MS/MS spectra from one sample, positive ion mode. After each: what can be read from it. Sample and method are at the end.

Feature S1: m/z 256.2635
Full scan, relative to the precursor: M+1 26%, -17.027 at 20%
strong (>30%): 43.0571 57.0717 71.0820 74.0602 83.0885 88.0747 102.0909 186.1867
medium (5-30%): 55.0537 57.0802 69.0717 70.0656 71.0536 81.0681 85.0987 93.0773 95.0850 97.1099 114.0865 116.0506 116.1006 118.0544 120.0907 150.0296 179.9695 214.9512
Low-mass fragments fit 88.0747 C4H10NO+, 74.0602 C3H8NO+, 70.0656 C4H8N+, 55.0537 C4H7+. tR 39 s.

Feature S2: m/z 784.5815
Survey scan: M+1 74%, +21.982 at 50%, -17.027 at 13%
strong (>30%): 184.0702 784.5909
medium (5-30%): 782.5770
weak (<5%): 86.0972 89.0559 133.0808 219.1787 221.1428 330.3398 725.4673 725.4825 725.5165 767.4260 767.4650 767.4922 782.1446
Best ion formula, uncertain: C44H83NO8P+. tR 39 s.

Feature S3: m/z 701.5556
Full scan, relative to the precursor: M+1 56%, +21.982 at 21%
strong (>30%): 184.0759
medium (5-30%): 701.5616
Probably SM 34:2;O2, C39H77N2O6P, as [M+H]+. tR 39 s.
Peak assignments: 701.5616 precursor; 184.0759 C12H10NO+

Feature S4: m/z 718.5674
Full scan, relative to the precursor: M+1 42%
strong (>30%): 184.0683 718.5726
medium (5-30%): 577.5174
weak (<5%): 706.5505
Best ion formula, uncertain: C40H79NO7P+. The selected precursor is its M+2 isotope peak. tR 39 s.

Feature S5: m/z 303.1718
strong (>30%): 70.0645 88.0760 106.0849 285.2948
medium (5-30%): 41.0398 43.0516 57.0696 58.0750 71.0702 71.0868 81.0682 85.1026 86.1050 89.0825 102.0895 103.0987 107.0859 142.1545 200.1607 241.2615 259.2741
Low-mass fragments fit 106.0849 C4H12NO2+, 103.0987 C3H11N4+, 88.0760 C4H10NO+, 71.0868 C5H11+, 70.0645 C4H8N+, 57.0696 C4H9+, 41.0398 C3H5+. The spectrum may be mixed. tR 38 s.

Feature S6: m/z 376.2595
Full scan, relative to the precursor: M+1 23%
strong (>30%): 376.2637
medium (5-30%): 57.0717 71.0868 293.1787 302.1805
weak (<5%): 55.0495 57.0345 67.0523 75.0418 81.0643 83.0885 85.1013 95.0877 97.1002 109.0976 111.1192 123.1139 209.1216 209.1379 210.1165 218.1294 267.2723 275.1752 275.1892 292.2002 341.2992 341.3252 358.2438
Low-mass fragments fit 97.1002 C7H13+, 85.1013 C6H13+, 71.0868 C5H11+, 57.0345 C3H5O+. tR 39 s.

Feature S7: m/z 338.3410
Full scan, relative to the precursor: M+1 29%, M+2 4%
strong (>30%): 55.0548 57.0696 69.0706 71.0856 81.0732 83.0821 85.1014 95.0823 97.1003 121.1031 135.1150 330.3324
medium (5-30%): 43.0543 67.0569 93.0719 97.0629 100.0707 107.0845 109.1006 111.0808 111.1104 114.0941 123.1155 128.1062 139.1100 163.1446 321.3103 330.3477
The ion is C22H44NO+. tR 41 s.

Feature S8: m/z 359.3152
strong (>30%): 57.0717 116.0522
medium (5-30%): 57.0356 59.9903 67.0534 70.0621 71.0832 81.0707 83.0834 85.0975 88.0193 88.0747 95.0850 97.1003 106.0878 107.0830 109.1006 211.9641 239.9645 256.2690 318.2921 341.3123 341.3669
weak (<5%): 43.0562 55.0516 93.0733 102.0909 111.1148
The ion is C21H43O4+. tR 38 s.

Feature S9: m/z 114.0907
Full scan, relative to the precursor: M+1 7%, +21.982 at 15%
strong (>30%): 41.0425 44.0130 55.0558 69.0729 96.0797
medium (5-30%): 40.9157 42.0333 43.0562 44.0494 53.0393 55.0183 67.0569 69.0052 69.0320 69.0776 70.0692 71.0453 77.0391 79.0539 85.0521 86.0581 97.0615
The ion is C6H12NO+. This scan alone may not settle the call. tR 38 s.

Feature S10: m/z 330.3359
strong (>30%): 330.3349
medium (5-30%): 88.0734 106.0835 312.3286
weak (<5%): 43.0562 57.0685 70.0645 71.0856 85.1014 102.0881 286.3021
Best ion formula, uncertain: C20H44NO2+. This spectrum alone may not be enough to confirm it. tR 40 s.

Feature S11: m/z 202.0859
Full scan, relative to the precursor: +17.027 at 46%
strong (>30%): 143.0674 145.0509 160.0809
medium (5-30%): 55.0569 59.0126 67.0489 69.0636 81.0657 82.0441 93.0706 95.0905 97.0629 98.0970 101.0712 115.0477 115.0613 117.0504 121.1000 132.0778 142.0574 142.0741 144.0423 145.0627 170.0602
The ion is C12H12NO2+. This scan alone may not settle the call. Some main peaks are unassigned, so the spectrum may be mixed. tR 40 s.

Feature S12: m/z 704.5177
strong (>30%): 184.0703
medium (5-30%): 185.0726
The ion is C38H75NO8P+. This scan alone may not settle the call. The spectrum may be mixed. tR 40 s.

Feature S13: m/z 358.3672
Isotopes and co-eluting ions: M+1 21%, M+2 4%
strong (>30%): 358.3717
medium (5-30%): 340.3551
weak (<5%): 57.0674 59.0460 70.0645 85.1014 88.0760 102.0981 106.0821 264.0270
Precursor loses H2O to 340.3551. Low-mass fragments fit 88.0760 C4H10NO+, 85.1014 C6H13+, 70.0645 C4H8N+. tR 41 s.

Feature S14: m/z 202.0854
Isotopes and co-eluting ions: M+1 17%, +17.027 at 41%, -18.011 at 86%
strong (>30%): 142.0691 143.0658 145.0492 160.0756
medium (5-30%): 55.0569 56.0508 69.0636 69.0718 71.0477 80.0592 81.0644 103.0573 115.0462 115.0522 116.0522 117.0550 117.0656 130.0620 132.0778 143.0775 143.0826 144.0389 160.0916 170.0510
The ion is C12H12NO2+. This scan alone may not settle the call. Some main peaks are unassigned, so the spectrum may be mixed. tR 40 s.

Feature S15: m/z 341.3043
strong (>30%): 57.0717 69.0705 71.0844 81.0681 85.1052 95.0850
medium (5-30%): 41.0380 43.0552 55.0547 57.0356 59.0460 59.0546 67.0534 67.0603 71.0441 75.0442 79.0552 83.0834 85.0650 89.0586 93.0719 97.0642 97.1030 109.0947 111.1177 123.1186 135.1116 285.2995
Low-mass fragments fit 135.1116 C5H15N2O2+, 111.1177 C8H15+, 89.0586 C4H9O2+, 79.0552 C6H7+, 75.0442 C3H7O2+, 71.0844 C5H11+, 69.0705 C5H9+, 55.0547 C4H7+, 43.0552 C3H7+, 41.0380 C3H5+. tR 38 s.

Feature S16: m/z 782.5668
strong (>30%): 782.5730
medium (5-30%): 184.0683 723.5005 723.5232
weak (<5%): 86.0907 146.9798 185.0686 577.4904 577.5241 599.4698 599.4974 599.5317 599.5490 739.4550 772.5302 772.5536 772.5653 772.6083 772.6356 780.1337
Likely formula C44H81NO8P ([M]+, ion C44H81NO8P+). tR 39 s.
Peak assignments: 782.5730 precursor; 723.5005 C41H72O8P+ loss of C3H9N; 599.5490 C37H76O3P+; 599.4698 C38H63O5+

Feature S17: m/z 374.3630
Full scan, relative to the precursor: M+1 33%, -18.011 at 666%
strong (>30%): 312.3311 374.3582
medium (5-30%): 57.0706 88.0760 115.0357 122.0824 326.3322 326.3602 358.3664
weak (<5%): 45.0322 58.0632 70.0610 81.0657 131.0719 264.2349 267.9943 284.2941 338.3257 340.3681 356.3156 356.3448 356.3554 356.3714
Precursor loses CH4S to 326.3602. Low-mass fragments fit 88.0760 C4H10NO+, 57.0706 C4H9+, 45.0322 C2H5O+. tR 41 s.

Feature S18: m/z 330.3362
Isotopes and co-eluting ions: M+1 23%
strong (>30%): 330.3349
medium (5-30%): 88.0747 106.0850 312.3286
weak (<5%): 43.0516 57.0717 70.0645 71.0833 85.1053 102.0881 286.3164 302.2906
Best ion formula, uncertain: C20H44NO2+. This spectrum alone may not be enough to confirm it. tR 41 s.
Peak assignments: 330.3349 precursor; 106.0850 C4H12NO2+; 88.0747 C4H10NO+; 70.0645 C4H8N+

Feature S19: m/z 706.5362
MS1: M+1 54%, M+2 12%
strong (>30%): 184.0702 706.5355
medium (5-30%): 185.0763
Best ion formula, uncertain: C38H77NO8P+. This scan alone may not settle the call. tR 39 s.

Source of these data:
Organism or sample type: Homo sapiens
MS platform: ABI Sciex 6600 TripleTOF
Strain: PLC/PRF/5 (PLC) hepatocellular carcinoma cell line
Material: Cultured cells
Genotype: wild type
Run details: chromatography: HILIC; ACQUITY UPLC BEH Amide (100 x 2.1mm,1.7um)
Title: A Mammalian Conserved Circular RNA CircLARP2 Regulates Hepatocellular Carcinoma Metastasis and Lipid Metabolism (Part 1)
